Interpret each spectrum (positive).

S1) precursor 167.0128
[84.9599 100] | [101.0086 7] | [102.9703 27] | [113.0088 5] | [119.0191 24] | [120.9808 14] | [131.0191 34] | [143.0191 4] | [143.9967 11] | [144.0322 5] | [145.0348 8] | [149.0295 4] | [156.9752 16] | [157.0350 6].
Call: Likely metal adduct ion. Estimated probability 0.66. Retention time: 0.2 min.

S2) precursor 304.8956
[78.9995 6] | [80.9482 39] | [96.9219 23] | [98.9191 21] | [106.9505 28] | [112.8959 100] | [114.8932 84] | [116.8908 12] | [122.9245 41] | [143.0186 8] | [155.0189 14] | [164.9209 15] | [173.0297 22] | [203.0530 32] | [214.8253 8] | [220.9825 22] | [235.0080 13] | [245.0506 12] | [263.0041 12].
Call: Likely inorganic or metal-containing ion. Estimated probability 0.80. Retention time: 0.3 min.

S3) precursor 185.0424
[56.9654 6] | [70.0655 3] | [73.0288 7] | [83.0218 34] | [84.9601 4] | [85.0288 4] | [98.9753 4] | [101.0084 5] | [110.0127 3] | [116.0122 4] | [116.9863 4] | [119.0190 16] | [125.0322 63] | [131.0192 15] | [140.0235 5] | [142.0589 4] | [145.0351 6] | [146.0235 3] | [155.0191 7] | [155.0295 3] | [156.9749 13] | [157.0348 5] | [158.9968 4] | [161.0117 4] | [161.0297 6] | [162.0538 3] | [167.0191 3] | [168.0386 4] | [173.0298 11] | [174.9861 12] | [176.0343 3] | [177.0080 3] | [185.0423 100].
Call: Best ion formula, uncertain: C6H10NaO5+. The call may need more than this one scan. Retention time: 0.3 min.

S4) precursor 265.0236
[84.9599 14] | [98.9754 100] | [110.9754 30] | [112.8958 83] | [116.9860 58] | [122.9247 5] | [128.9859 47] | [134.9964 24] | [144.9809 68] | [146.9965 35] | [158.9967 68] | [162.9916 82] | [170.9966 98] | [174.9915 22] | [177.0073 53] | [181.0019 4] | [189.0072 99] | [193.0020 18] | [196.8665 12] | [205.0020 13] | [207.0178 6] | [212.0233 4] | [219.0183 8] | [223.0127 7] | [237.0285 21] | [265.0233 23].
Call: Probably not a sample metabolite as such: calcium adduct ion, CaC7H13O8+. Estimated probability 0.97. Retention time: 0.3 min.

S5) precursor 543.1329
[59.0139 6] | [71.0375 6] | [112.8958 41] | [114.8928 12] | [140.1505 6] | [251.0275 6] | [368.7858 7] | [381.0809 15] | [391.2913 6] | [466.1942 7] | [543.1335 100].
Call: Best ion formula, uncertain: C21H28NaO15+. This scan alone may not settle the call. Retention time: 0.3 min.

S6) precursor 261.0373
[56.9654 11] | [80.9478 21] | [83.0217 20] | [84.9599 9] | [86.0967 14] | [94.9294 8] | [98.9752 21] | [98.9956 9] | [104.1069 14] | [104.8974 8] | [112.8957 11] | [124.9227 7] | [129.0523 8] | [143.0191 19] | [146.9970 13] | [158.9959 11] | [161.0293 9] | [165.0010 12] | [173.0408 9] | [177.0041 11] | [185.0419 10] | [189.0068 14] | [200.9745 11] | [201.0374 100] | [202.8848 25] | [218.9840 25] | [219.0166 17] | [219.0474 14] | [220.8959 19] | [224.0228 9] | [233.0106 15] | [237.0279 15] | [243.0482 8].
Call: No annotation. Retention time: 0.3 min.

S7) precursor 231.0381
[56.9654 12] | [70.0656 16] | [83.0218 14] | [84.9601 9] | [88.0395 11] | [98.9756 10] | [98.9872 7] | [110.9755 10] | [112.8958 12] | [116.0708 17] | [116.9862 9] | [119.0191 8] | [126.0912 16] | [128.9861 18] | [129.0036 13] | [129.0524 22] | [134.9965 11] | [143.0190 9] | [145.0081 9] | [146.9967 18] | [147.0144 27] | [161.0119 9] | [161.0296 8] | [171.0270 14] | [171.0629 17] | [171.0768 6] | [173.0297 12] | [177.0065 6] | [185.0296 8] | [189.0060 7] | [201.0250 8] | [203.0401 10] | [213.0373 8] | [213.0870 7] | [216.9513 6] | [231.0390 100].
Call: Neutral losses: 3 H2O to 177.0065. Low-mass fragments fit 88.0395 C3H6NO2+. Retention time: 0.3 min.

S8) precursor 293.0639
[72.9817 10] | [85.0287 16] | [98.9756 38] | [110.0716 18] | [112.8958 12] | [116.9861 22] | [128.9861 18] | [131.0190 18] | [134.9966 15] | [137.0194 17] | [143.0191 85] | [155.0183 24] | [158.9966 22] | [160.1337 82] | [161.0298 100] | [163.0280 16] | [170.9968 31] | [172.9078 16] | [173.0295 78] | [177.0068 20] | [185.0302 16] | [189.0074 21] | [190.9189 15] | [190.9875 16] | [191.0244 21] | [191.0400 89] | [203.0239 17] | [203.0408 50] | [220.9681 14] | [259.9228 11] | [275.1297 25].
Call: Low-mass fragments fit 110.0716 C5H8N3+, 85.0287 C4H5O2+. Retention time: 0.3 min.

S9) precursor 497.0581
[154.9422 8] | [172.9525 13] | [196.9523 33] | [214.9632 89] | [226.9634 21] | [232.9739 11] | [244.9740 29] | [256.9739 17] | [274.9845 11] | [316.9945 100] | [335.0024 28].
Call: Likely inorganic or metal-containing ion. Estimated probability 0.80. Retention time: 0.3 min.

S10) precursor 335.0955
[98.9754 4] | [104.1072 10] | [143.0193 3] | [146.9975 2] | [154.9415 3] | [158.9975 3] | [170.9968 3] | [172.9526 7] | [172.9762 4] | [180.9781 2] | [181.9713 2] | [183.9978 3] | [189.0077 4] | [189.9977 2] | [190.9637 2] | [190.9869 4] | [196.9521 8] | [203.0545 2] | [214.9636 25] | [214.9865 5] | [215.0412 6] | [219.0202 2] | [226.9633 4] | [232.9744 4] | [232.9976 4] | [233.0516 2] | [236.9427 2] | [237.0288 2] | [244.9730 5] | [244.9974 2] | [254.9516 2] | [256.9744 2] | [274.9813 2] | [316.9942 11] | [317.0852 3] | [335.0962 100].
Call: Probably not a sample metabolite as such: iron adduct ion, FeC13H26NO3Cl+. Estimated probability 0.66. Retention time: 0.3 min.

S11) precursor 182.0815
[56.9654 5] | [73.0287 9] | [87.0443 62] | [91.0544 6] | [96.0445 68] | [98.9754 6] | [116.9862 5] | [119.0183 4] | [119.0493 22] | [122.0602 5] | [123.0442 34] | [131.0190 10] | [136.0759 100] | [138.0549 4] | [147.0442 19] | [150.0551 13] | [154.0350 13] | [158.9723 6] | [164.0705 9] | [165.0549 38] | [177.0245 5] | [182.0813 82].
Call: [M+H]+ of C9H11NO3, probably Tyrosine, NC(Cc1ccc(O)cc1)C(=O)O. Likely class: Carboxylic acids and derivatives. Estimated probability 0.88. Retention time: 0.3 min.
Candidates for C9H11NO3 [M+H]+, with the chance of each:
- Tyrosine, NC(Cc1ccc(O)cc1)C(=O)O 0.88
- none of these 0.12
Fragment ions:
- 73.0287 = C3H5O2+
- 87.0443 = C4H7O2+
- 91.0544 = C7H7+ benzyl/tropylium
- 96.0445 = C5H6NO+
- 119.0493 = C8H7O+
- 122.0602 = C7H8NO+
- 123.0442 = C7H7O2+
- 136.0759 = C8H10NO+ tyrosine immonium
- 138.0549 = C7H8NO2+
- 147.0442 = C9H7O2+
- 150.0551 = C8H8NO2+
- 164.0705 = C9H10NO2+
- 165.0549 = C9H9O3+
- 182.0813 = C9H12NO3+ precursor

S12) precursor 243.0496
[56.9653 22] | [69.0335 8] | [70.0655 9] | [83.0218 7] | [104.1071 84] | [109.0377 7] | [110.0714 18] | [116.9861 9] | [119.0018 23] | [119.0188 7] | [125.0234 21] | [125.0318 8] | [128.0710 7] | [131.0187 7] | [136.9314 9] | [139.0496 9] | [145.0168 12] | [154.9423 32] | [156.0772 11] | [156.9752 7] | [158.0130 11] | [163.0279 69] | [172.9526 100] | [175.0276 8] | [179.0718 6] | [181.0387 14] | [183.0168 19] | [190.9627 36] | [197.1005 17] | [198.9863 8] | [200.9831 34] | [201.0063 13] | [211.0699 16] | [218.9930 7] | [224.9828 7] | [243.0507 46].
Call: Low-mass fragments fit 125.0234 C6H5O3+, 69.0335 C4H5O+. Retention time: 0.3 min.

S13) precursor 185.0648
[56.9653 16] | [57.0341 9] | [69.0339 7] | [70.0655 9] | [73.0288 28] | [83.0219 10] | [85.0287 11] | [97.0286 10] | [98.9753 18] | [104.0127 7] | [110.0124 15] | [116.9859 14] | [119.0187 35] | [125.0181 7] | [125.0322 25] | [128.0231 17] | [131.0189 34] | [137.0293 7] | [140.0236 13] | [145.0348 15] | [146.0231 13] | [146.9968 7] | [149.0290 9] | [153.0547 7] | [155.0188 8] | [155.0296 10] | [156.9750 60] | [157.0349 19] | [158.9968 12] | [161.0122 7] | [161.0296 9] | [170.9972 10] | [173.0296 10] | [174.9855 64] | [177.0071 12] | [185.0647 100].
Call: Composition C4H10N4NaO3+; not identified further. This scan alone may not settle the call. Retention time: 0.4 min.

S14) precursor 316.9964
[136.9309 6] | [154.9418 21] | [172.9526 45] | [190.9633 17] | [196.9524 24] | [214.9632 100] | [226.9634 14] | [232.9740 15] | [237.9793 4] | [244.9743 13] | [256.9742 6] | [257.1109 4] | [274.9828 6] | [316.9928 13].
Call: Likely inorganic or metal-containing ion. Estimated probability 0.80. Retention time: 0.4 min.

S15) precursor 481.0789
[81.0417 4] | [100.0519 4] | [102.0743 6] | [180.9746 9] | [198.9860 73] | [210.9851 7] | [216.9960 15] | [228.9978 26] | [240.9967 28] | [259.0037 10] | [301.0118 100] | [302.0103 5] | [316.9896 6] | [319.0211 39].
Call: Candidate ion formulas, none certain: C19H24NaO9P2+ 0.30. Retention time: 0.4 min.

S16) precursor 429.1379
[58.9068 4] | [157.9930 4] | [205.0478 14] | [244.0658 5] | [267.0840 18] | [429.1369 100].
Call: Best ion formula, uncertain: C17H26NaO11+. This scan alone may not settle the call. Estimated probability 0.77. Retention time: 0.4 min.
Fragment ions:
- 205.0478 = C9H10NaO4+
- 267.0840 = C11H16NaO6+
- 429.1369 = C17H26NaO11+ precursor

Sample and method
Sample origin: Homo sapiens
Acquired on: Q Exactive
Preparation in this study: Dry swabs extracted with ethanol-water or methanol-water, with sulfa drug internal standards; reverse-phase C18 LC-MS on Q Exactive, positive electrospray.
Extract: ethanol-water (1:1)
Method: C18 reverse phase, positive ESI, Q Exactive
Time: day 23
Treatment: bacteriophage therapy with antibiotics
Material: skin swab
Clinical group: Staphylococcus aureus device infection
Title: Bacteriophage
Accession: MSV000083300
